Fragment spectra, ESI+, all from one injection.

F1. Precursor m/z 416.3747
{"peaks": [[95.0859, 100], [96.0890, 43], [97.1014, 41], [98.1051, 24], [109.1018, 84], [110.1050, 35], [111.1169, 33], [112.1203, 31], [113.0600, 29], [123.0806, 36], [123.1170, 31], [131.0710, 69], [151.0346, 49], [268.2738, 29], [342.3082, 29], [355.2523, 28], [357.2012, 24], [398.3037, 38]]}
Ion formula probably C24H50NO4+. RT = 11.3 min

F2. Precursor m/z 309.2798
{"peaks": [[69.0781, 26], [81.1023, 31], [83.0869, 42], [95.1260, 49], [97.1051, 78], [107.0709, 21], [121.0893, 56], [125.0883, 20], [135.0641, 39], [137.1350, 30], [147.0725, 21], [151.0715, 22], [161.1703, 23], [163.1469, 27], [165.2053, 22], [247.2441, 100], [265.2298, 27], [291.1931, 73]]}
Ion formula probably C20H37O2+. Much of the strong signal is not assigned to this ion. RT = 11.3 min

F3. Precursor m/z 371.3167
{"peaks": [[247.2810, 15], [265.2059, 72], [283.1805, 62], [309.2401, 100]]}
Ion formula probably C22H43O4+. This scan alone may not settle the call. Much of the strong signal is not assigned to this ion. RT = 11.3 min

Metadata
Sample origin: Homo sapiens
Mass spectrometer: LTQ Orbitrap Velos
Preparation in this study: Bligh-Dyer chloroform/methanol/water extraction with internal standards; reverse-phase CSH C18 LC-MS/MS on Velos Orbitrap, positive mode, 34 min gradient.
Time: 24 h
Treatment: SARS-CoV-2 infection (USA-WA1/2020)
Material: cells
Strain: HEK293T-ACE2
Dataset: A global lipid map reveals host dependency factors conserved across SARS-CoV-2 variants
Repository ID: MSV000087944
